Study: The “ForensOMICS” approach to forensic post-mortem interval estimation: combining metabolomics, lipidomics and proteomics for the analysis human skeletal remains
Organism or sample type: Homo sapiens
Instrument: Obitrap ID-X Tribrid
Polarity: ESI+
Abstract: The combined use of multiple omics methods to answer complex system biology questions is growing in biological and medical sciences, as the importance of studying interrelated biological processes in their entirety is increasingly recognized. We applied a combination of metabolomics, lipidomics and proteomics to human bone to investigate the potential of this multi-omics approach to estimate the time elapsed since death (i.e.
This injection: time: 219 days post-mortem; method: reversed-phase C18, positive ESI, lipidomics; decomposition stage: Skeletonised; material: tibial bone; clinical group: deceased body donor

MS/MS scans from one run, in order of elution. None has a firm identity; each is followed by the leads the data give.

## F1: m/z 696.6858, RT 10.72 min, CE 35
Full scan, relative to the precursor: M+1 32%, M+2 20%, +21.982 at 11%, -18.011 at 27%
81.069 | 3%; 89.059 | 2%; 95.085 | 4% (C7H11+); 252.267 | 3%; 264.268 | 20% (C18H34N+); 265.252 | 4% (C18H33O+); 265.270 | 2%; 282.279 | 19% (C18H36NO+); 292.299 | 7% (C20H38N+); 300.289 | 15% (C18H38NO2+); 310.310 | 6% (C20H40NO+); 318.300 | 5% (C18H40NO3+); 328.320 | 6% (C20H42NO2+); 368.389 | 3%; 396.420 | 9% (C26H54NO+); 660.664 | 12% (C44H86NO2+ (loss of 2 H2O)); 678.608 | 2%; 678.674 | 100% (C44H88NO3+ (loss of H2O)); 696.685 | 43% (C44H90NO4+ (precursor))
Annotation: Tentatively the lipid Cer 44:0;O3 (C44H89NO4, [M+H]+). (p = 0.65)

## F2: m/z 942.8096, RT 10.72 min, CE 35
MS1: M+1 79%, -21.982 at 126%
95.085 | 7% (C7H11+); 118.944 | 7%; 121.100 | 9% (C9H13+); 122.968 | 8%; 135.072 | 8%; 142.026 | 9%; 179.142 | 11% (C12H19O+); 205.755 | 11%; 206.191 | 11%; 223.865 | 11%; 245.928 | 13%; 246.153 | 10%; 277.216 | 64% (C18H29O2+); 430.115 | 17%; 438.046 | 13%; 566.698 | 12%; 603.535 | 73% (C39H71O4+); 615.497 | 100% (C39H67O5+)
Annotation: Tentative composition C59H108NO7+.

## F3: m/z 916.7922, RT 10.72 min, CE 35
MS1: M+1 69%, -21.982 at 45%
93.070 | 8% (C7H9+); 95.049 | 6% (C6H7O+); 95.085 | 11% (C7H11+); 97.101 | 10% (C7H13+); 109.101 | 10% (C8H13+); 129.868 | 8%; 135.117 | 19% (C10H15+); 146.191 | 9%; 149.132 | 11% (C11H17+); 151.111 | 10% (C10H15O+); 162.141 | 9%; 165.876 | 11%; 179.143 | 11% (C12H19O+); 199.120 | 10%; 241.194 | 13% (C18H25+); 253.036 | 10%; 277.216 | 100% (C18H29O2+); 341.224 | 11% (C26H29+); 577.517 | 53% (C37H69O4+); 589.481 | 54% (C37H65O5+); 599.502 | 57% (C39H67O4+); 603.532 | 47% (C39H71O4+); 615.497 | 74% (C39H67O5+); 617.508 | 48%; 881.756 | 23% (C57H101O6+ (loss of H2O + NH3))
Annotation: Tentative composition C57H106NO7+.

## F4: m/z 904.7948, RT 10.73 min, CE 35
95.085 | 22% (C7H11+); 102.111 | 15%; 113.153 | 14%; 133.085 | 100%; 147.998 | 17%; 165.090 | 25% (C10H13O2+); 177.112 | 48%; 199.072 | 22%; 212.102 | 19%; 312.373 | 21%; 337.321 | 21%; 341.342 | 37% (C22H45O2+); 348.730 | 25%; 640.584 | 23% (C39H78NO5+); 887.657 | 45%; 893.067 | 31%; 904.783 | 38%
Annotation: Tentative composition C56H106NO7+. Likely class: Glycerolipids. A better scan would help confirm this. (p = 0.89) The spectrum may be mixed.

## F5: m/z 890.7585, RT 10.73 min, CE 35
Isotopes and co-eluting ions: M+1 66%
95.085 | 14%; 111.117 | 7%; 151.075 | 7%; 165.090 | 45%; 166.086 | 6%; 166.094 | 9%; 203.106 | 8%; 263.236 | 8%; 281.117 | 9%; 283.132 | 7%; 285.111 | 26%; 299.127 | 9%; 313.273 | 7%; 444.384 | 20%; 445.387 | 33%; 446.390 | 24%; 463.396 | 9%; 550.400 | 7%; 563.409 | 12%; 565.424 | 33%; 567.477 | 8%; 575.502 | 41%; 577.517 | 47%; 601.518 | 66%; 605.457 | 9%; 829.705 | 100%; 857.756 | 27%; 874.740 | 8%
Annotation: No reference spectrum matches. No formula scored well. Fragments with one fitting formula: 166.086 C9H12NO2+, 111.117 C8H15+, 95.085 C7H11+.

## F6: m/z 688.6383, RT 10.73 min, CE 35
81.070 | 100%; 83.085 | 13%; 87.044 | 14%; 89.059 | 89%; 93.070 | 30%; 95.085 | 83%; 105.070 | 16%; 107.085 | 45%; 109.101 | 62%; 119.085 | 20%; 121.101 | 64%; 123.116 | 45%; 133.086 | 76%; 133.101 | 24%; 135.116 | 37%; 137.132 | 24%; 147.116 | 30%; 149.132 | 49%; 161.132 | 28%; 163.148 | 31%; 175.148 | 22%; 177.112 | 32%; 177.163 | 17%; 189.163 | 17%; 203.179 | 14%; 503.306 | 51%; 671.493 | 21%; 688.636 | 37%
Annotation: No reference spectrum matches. No formula scored well. Fragments with one fitting formula: 163.148 C12H19+, 161.132 C12H17+, 149.132 C11H17+, 147.116 C11H15+, 137.132 C10H17+, 135.116 C10H15+, 123.116 C9H15+, 121.101 C9H13+, 119.085 C9H11+, 109.101 C8H13+, 107.085 C8H11+, 105.070 C8H9+, 95.085 C7H11+, 93.070 C7H9+, 89.059 C4H9O2+, 87.044 C4H7O2+, 83.085 C6H11+, 81.070 C6H9+. The spectrum may be mixed.

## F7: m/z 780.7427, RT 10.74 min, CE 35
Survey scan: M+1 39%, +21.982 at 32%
95.085 | 6% (C7H11+); 97.101 | 5% (C7H13+); 109.101 | 5% (C8H13+); 122.036 | 4%; 129.096 | 4%; 151.193 | 6%; 154.898 | 5%; 165.090 | 7% (C10H13O2+); 205.792 | 6%; 254.247 | 15% (C16H32NO+); 254.918 | 6%; 266.284 | 17% (C18H36N+); 284.294 | 30% (C18H38NO+); 298.310 | 7% (C19H40NO+); 351.006 | 6%; 367.805 | 7%; 429.223 | 6%; 520.508 | 100% (C34H66NO2+); 534.524 | 50% (C35H68NO2+); 538.519 | 69% (C34H68NO3+); 552.534 | 20% (C35H70NO3+); 556.529 | 13% (C34H70NO4+); 755.541 | 7%; 762.732 | 14% (C49H96NO4+ (loss of H2O)); 780.742 | 29% (C49H98NO5+ (precursor))
Annotation: [M+H]+ of C49H97NO5; a weak lead is CCCCCCCCCCCCCCCC(O)C(CO)NC(=O)CC(CCCCCCCCCCCCC)OC(=O)CCCCCCCCCCCCCC or something close to it. Likely class: Fatty Acyls. (p = 0.63).
Ranked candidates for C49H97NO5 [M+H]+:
- CCCCCCCCCCCCCCCC(O)C(CO)NC(=O)CC(CCCCCCCCCCCCC)OC(=O)CCCCCCCCCCCCCC (0.63)
- CCCCCCCCCCCCCCCC(O)C(CO)NC(=O)CCCCCCCCCCCCCCCOC(=O)CCCCCCCCCCCCCC (0.08)
- not listed (0.29)

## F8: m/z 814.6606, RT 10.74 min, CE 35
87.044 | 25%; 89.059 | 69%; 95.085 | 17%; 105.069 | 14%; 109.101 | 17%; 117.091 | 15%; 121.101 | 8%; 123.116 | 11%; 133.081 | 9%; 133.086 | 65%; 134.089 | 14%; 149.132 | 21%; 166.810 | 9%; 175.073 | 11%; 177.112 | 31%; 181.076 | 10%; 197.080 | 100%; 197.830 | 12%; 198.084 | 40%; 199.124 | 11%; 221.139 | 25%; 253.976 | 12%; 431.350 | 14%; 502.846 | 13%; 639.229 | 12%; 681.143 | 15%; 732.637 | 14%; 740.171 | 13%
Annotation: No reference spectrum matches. No formula scored well. Fragments with one fitting formula: 149.132 C11H17+, 123.116 C9H15+, 121.101 C9H13+, 117.091 C6H13O2+, 109.101 C8H13+, 105.069 C8H9+, 95.085 C7H11+, 89.059 C4H9O2+, 87.044 C4H7O2+. The spectrum may be mixed.

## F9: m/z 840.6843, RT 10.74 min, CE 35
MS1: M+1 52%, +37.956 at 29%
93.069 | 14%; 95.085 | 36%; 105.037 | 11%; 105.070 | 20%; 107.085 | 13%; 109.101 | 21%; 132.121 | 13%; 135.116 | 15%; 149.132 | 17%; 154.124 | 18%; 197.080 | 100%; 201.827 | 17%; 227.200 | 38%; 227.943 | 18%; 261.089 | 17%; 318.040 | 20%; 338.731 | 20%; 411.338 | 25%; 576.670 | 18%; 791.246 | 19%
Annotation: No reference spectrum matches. No formula scored well. Fragments with one fitting formula: 149.132 C11H17+, 135.116 C10H15+, 109.101 C8H13+, 107.085 C8H11+, 105.070 C8H9+, 95.085 C7H11+, 93.069 C7H9+.

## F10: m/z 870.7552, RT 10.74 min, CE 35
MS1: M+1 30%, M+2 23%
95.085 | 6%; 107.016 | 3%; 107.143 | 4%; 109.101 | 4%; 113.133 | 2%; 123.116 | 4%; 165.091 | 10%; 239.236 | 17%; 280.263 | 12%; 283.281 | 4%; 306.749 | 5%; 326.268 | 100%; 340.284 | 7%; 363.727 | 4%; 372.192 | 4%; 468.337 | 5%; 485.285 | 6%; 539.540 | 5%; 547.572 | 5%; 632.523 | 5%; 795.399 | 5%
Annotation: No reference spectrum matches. No formula scored well. Fragments with one fitting formula: 165.091 C10H13O2+, 95.085 C7H11+.

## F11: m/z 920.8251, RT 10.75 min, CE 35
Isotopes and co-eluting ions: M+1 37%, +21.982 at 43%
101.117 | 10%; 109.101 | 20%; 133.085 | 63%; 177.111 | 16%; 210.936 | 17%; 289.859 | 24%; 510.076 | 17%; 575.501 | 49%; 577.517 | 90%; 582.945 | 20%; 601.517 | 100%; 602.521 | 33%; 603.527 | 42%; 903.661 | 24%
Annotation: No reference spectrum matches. No formula scored well. Fragments with one fitting formula: 109.101 C8H13+.

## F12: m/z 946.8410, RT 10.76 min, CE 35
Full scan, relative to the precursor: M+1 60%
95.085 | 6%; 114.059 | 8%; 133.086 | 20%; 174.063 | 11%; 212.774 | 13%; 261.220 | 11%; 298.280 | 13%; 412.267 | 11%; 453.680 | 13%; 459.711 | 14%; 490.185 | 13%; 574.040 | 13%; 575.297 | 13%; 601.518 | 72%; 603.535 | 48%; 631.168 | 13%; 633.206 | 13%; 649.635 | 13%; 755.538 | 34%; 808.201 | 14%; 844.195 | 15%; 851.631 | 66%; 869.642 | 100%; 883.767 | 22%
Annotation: Tentative composition C59H112NO7+. A better scan would help confirm this. Much of the strong signal is not assigned to this ion.

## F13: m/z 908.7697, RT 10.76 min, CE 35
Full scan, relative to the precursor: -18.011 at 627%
93.878 | 4%; 97.917 | 4%; 103.874 | 5%; 154.152 | 6%; 165.091 | 100% (C10H13O2+); 329.279 | 7%; 445.369 | 12% (C32H47N+•); 549.430 | 13% (C37H57O3+); 589.424 | 15%; 855.719 | 48% (C58H95O4+ (loss of 2 H2O + NH3)); 873.730 | 56% (C58H97O5+ (loss of H2O + NH3))
Annotation: C58H102NO6+; most likely C58H98O6 as [M+NH4]+. No structure assigned. (p = 0.76)

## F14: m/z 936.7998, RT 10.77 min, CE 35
95.036 | 4%; 95.085 | 5% (C7H11+); 102.032 | 5%; 105.070 | 8% (C8H9+); 106.895 | 5%; 152.820 | 6%; 165.091 | 88% (C10H13O2+); 166.805 | 8%; 510.139 | 9%; 527.154 | 9%; 549.429 | 14% (C37H57O3+); 577.422 | 12%; 747.927 | 11%; 855.720 | 35% (C58H95O4+ (loss of C2H11NO2)); 873.730 | 100% (C58H97O5+ (loss of C2H9NO))
Annotation: Tentative composition C60H106NO6+. (p = 0.79)

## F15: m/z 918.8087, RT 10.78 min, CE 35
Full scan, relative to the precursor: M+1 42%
95.085 | 12% (C7H11+); 97.097 | 3%; 97.101 | 4% (C7H13+); 105.069 | 4% (C8H9+); 107.085 | 4%; 109.101 | 8% (C8H13+); 112.000 | 4%; 121.101 | 11% (C9H13+); 121.165 | 4%; 122.865 | 4%; 143.085 | 4% (C11H11+); 149.132 | 5% (C11H17+); 154.026 | 5%; 248.170 | 5%; 253.040 | 5%; 265.251 | 8%; 338.996 | 5%; 339.290 | 8%; 357.719 | 6%; 507.551 | 6%; 534.823 | 6%; 601.518 | 100% (C39H69O4+); 603.534 | 36% (C39H71O4+); 883.771 | 50% (C57H103O6+ (loss of H2O + NH3)); 918.816 | 16% (C57H108NO7+ (precursor))
Annotation: C57H108NO7+; most likely C57H104O7 as [M+NH4]+. No structure assigned. Likely class: Glycerolipids. (p = 0.89)

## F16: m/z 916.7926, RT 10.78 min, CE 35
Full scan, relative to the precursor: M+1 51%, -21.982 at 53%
93.070 | 8% (C7H9+); 95.085 | 14% (C7H11+); 97.086 | 6%; 106.919 | 6%; 109.101 | 13% (C8H13+); 109.143 | 8%; 123.116 | 10% (C9H15+); 135.116 | 14% (C10H15+); 151.111 | 12% (C10H15O+); 161.159 | 10%; 211.150 | 13%; 277.215 | 79% (C18H29O2+); 339.290 | 19% (C24H37N+•); 416.751 | 12%; 486.984 | 11%; 577.517 | 49% (C37H69O4+); 589.481 | 58% (C37H65O5+); 603.534 | 31% (C39H71O4+); 615.498 | 100% (C39H67O5+); 616.504 | 20%; 617.510 | 65% (C39H69O5+); 858.778 | 13%
Annotation: Tentative composition C57H106NO7+.

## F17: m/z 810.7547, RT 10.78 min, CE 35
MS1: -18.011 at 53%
109.101 | 21% (C8H13+); 121.102 | 16% (C9H13+); 158.136 | 26%; 169.965 | 21%; 190.859 | 22%; 265.252 | 100% (C18H33O+); 283.263 | 51% (C18H35O2+); 316.062 | 27%; 332.120 | 24%; 427.814 | 25%; 648.262 | 25%
Annotation: Tentative composition C50H100NO6+. (p = 0.55).
Ranked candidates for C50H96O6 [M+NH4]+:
- dodecyl 9,10-di(decanoyloxy)octadecanoate, CCCCCCCCCCCCOC(=O)CCCCCCCC(OC(=O)CCCCCCCCC)C(CCCCCCCC)OC(=O)CCCCCCCCC (0.10)
- octyl 9,10-di(dodecanoyloxy)octadecanoate, CCCCCCCCCCCC(=O)OC(CCCCCCCC)C(CCCCCCCC(=O)OCCCCCCCC)OC(=O)CCCCCCCCCCC (0.04)
- not listed (0.86)

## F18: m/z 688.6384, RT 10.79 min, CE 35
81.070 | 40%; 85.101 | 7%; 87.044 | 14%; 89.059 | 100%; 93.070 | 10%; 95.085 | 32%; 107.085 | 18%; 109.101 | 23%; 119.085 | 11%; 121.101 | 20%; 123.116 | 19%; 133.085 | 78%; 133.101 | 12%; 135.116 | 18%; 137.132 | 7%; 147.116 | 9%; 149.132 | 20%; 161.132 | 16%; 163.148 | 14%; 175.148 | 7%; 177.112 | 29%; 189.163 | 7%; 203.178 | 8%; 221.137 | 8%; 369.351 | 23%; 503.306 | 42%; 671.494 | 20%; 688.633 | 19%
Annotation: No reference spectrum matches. No formula scored well. Fragments with one fitting formula: 163.148 C12H19+, 161.132 C12H17+, 149.132 C11H17+, 147.116 C11H15+, 137.132 C10H17+, 135.116 C10H15+, 123.116 C9H15+, 121.101 C9H13+, 119.085 C9H11+, 109.101 C8H13+, 107.085 C8H11+, 95.085 C7H11+, 93.070 C7H9+, 89.059 C4H9O2+, 87.044 C4H7O2+, 85.101 C6H13+, 81.070 C6H9+. The spectrum may be mixed.

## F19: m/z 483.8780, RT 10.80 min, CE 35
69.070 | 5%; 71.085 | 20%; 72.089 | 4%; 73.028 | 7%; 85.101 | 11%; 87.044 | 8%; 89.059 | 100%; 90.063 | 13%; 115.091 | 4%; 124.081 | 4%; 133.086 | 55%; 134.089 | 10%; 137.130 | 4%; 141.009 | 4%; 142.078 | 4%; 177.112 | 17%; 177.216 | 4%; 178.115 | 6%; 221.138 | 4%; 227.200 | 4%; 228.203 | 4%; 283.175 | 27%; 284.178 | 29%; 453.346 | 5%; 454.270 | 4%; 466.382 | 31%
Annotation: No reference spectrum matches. No formula scored well. Fragments with one fitting formula: 89.059 C4H9O2+, 87.044 C4H7O2+, 85.101 C6H13+, 73.028 C3H5O2+, 71.085 C5H11+, 69.070 C5H9+. The spectrum may be mixed.
